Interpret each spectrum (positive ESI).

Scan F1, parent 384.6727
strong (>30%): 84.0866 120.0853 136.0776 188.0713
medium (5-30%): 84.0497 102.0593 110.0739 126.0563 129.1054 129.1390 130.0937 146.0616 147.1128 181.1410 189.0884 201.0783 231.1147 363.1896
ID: Fragments with one fitting formula: 147.1128 C6H15N2O2+, 129.1390 C7H17N2+. RT 2.3 min.

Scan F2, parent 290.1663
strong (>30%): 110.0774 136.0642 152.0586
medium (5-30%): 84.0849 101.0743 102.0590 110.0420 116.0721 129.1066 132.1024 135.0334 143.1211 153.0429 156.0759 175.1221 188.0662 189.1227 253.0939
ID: Unassigned. RT 2.3 min.

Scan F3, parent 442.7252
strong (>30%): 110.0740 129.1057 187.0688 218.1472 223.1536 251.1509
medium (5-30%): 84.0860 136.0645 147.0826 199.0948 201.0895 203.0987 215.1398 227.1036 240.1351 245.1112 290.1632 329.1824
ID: Unassigned. RT 2.4 min.

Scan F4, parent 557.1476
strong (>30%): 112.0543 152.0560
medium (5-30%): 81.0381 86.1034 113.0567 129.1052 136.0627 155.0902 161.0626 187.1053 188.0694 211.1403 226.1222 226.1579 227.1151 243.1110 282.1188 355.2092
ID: Tentative composition C19H26N8O10P+. Much of the strong signal is not assigned to this ion. RT 2.4 min.

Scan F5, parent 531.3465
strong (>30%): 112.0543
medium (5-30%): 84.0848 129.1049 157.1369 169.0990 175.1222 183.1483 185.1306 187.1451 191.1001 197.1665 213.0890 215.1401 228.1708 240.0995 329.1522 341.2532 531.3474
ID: Not annotated. RT 2.4 min.

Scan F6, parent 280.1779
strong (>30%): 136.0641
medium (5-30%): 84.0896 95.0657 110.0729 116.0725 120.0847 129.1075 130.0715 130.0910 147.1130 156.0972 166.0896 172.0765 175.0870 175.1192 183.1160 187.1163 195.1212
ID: Fragments with one fitting formula: 147.1130 C6H15N2O2+. RT 2.4 min.

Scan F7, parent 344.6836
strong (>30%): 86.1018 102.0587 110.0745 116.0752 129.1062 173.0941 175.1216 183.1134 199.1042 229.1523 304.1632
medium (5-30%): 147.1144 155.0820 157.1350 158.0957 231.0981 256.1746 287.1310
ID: Unassigned. RT 2.5 min.

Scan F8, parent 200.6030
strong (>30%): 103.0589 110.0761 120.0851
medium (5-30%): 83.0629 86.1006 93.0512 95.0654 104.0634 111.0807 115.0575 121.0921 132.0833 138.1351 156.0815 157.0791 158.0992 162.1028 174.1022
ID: No annotation. RT 2.5 min.

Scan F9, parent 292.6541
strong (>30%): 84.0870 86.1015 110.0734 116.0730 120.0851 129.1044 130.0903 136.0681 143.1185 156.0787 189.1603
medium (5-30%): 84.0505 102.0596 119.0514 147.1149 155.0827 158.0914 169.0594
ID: No annotation. RT 2.5 min.

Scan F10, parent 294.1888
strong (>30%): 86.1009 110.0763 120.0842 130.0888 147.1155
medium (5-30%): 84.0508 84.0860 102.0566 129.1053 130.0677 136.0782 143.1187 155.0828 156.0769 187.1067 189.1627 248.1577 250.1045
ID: Fragments with one fitting formula: 156.0769 C6H10N3O2+. RT 2.6 min.

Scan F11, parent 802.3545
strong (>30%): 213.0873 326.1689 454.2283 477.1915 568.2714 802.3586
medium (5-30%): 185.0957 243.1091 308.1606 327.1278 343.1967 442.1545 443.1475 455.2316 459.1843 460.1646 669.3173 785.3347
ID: Precursor loses NH3 to 785.3347. RT 2.6 min.

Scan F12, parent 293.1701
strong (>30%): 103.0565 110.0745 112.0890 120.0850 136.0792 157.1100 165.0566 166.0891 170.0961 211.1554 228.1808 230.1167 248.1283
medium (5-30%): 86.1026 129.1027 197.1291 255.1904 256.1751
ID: Fragments with one fitting formula: 129.1027 C6H13N2O+. RT 2.7 min.

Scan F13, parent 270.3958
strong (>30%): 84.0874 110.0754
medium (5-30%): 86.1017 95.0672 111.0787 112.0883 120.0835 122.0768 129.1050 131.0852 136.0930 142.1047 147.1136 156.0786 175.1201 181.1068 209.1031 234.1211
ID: Not annotated. RT 2.8 min.

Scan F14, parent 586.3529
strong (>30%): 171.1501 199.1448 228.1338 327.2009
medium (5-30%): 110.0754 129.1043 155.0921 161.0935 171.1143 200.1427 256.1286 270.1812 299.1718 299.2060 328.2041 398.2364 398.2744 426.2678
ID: Fragments with one fitting formula: 171.1501 C9H19N2O+, 155.0921 C6H11N4O+. RT 2.9 min.

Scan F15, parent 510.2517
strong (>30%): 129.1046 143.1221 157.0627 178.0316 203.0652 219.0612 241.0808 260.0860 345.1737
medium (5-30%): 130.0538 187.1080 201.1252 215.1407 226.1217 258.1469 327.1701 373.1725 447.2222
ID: Unknown. RT 3.0 min.

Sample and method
Organism: Mus musculus
Instrument: maXis 4G
Preparation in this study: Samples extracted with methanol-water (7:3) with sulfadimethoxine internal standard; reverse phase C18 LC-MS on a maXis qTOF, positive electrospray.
Extract: methanol-water (7:3)
Treatment: taurocholic acid gavage
Material: ileum
Study: Bile acids gavage experiment
MassIVE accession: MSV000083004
